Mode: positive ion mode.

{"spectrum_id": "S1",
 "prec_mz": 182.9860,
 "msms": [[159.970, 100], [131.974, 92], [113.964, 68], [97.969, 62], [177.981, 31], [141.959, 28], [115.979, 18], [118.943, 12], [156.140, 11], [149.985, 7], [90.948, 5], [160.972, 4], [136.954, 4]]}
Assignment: Likely inorganic or metal-containing ion. (p = 0.80). Eluted at 1.6 min.

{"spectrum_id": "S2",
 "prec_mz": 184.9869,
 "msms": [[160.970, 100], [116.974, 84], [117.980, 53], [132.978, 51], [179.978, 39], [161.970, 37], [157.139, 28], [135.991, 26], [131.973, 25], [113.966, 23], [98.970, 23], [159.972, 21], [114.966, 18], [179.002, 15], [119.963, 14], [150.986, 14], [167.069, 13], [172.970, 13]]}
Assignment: No confident match or formula. Eluted at 1.6 min.

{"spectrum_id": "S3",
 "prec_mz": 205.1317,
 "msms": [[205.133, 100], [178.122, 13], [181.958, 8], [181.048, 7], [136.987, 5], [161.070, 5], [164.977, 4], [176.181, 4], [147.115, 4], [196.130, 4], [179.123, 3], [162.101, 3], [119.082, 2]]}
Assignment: The ion is C10H18N2NaO+. This scan alone may not settle the call. Eluted at 1.6 min.

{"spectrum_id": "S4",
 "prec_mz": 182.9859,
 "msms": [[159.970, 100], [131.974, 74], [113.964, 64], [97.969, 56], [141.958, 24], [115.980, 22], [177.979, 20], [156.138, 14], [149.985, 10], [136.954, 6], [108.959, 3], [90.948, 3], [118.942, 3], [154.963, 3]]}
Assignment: Likely inorganic or metal-containing ion. (p = 0.80). Eluted at 1.6 min.

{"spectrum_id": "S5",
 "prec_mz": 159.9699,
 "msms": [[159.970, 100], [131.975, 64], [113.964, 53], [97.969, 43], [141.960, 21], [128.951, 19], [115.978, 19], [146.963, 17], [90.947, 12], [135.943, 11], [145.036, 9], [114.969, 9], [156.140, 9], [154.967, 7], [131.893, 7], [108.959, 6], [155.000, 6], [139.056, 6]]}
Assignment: Likely inorganic or metal-containing ion. (p = 0.80). Eluted at 1.7 min.

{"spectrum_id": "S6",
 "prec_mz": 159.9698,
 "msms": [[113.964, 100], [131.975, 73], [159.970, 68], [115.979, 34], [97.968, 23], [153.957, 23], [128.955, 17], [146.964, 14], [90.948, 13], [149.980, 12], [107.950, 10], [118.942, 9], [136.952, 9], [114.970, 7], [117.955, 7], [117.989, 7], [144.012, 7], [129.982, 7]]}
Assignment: Likely inorganic or metal-containing ion. (p = 0.80). Eluted at 1.7 min.

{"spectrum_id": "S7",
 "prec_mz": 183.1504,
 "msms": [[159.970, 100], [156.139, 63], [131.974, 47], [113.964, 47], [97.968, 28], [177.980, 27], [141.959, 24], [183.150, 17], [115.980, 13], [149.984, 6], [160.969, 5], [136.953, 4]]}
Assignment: Likely formula C10H18N2O ([M+H]+, ion C10H19N2O+). Some main peaks are unassigned, so the spectrum may be mixed. Eluted at 1.7 min.

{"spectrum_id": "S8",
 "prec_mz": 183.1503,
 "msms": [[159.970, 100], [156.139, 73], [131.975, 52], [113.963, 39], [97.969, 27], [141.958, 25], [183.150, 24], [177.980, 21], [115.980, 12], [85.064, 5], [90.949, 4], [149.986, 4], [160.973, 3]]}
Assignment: Likely formula C10H18N2O ([M+H]+, ion C10H19N2O+). Some main peaks are unassigned, so the spectrum may be mixed. Eluted at 1.7 min.

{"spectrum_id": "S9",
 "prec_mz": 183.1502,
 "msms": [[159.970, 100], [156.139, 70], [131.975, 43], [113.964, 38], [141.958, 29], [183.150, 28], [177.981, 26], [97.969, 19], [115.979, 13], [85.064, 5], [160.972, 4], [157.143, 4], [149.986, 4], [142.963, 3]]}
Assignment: Likely formula C10H18N2O ([M+H]+, ion C10H19N2O+). Some main peaks are unassigned, so the spectrum may be mixed. Eluted at 1.7 min.

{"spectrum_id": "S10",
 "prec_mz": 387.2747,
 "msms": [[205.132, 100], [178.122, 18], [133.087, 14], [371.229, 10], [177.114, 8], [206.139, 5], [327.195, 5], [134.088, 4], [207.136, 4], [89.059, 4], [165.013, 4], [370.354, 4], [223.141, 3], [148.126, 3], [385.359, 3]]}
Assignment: Best ion formula, uncertain: C20H36N4NaO2+. This scan alone may not settle the call. (p = 0.75). Eluted at 1.7 min.
Annotated peaks: 205.132 C10H18N2NaO+ (loss of C10H18N2O)

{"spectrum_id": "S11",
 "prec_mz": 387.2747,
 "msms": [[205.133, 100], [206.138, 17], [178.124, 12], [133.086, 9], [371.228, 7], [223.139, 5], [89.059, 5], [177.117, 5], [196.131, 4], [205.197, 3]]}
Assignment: The ion is C20H36N4NaO2+. This scan alone may not settle the call. (p = 0.93). Eluted at 1.7 min.
Annotated peaks: 205.133 C10H18N2NaO+ (loss of C10H18N2O) | 196.131 C9H19NNaO2+ (loss of C11H17N3) | 178.124 C11H16NO+

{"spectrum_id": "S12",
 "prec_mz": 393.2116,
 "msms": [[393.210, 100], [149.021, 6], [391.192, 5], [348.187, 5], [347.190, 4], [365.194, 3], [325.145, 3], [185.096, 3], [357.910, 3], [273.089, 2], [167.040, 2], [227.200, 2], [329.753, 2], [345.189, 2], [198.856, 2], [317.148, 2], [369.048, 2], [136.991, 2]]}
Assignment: Best ion formula, uncertain: C16H34NaO9+. This ion alone may not settle the call. Eluted at 1.7 min.

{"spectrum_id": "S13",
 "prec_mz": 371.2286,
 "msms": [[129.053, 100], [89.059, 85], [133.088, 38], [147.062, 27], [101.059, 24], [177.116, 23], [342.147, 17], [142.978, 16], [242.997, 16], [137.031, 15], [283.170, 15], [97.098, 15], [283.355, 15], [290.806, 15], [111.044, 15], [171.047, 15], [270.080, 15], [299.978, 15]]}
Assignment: Best ion formula, uncertain: C16H35O9+. This scan alone may not settle the call. Some main peaks are unassigned, so the spectrum may be mixed. Eluted at 1.8 min.

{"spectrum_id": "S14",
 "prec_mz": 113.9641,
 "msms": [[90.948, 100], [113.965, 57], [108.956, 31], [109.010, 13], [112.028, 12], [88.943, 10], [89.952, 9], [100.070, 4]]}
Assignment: Likely iron adduct ion: FeC2H4NO+. This scan alone may not settle the call. (p = 0.94). Eluted at 1.9 min.

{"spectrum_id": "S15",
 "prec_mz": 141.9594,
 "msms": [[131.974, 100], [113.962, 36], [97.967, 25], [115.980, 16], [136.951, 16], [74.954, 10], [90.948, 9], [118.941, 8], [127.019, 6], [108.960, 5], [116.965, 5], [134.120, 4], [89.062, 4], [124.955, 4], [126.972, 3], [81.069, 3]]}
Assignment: Likely inorganic or metal-containing ion. (p = 0.80). Eluted at 1.9 min.

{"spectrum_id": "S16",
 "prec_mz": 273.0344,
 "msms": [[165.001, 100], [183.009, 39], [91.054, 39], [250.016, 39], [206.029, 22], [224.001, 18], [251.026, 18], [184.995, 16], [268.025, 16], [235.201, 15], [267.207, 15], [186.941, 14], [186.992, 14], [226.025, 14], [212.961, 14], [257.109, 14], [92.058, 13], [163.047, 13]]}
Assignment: Fragments with one fitting formula: 91.054 C7H7+. Eluted at 1.9 min.

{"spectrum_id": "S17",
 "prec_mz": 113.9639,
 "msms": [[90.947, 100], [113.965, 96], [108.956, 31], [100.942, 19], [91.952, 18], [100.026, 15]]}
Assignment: Likely iron adduct ion: FeC2H4NO+. This scan alone may not settle the call. (p = 0.95). Eluted at 1.9 min.

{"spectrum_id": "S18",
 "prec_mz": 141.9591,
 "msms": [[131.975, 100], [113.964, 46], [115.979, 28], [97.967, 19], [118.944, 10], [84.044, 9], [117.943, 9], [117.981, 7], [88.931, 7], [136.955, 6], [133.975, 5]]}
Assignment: Likely inorganic or metal-containing ion. (p = 0.80). Eluted at 2.0 min.

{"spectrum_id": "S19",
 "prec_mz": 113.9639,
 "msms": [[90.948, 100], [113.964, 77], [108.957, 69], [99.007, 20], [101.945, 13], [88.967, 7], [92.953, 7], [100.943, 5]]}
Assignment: Likely inorganic or metal-containing ion. (p = 0.80). Eluted at 2.0 min.

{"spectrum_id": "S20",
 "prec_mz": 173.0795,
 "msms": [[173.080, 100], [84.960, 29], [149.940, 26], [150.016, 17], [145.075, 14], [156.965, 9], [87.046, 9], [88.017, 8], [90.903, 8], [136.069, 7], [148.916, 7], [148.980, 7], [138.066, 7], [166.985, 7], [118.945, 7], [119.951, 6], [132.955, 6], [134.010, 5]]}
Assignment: Likely inorganic or metal-containing ion. This scan alone may not settle the call. (p = 0.78). Eluted at 2.0 min.

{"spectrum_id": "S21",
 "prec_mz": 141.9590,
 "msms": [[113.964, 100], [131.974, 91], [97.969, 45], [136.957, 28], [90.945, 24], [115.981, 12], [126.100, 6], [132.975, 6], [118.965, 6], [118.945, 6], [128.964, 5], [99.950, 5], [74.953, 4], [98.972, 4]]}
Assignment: Likely inorganic or metal-containing ion. (p = 0.80). Eluted at 2.0 min.

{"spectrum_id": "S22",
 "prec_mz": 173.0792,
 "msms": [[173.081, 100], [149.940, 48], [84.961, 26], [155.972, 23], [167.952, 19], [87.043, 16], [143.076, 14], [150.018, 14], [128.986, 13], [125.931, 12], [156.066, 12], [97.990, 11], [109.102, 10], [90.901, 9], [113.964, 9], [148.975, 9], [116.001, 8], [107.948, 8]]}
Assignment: Likely inorganic or metal-containing ion. This scan alone may not settle the call. (p = 0.76). Eluted at 2.0 min.

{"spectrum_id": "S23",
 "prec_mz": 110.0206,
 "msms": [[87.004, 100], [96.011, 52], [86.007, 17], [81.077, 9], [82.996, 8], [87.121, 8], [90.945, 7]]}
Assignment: Likely magnesium adduct ion: MgC2H4N3O+. This scan alone may not settle the call. (p = 0.90). Eluted at 2.0 min.

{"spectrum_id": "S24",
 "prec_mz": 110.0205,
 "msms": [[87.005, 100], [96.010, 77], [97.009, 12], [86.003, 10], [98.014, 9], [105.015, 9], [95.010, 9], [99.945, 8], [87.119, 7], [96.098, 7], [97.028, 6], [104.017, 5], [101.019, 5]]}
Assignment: Likely magnesium adduct ion: MgC2H4N3O+. This scan alone may not settle the call. (p = 0.90). Eluted at 2.0 min.

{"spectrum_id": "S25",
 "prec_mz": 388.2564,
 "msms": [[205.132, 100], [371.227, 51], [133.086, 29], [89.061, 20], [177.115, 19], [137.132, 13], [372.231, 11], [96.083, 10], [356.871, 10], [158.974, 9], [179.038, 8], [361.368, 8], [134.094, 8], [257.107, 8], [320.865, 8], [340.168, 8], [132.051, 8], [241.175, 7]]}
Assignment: Best ion formula, uncertain: C16H38NO9+. This scan alone may not settle the call. (p = 0.84). Eluted at 2.0 min.
Annotated peaks: 371.227 C16H35O9+ (loss of NH3) | 177.115 C11H15NO+• | 133.086 C6H13O3+ | 89.061 C4H9O2+

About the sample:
Sample origin: Homo sapiens
Mass spectrometer: maXis
Study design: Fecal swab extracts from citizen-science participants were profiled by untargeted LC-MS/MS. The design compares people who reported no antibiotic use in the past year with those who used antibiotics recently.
Method: RP C18 LC-MS/MS positive, maXis qTOF
Material: feces (swab extract)
Extract: 90% ethanol
Study: AMG 500 antibiotics 09222016
Accession: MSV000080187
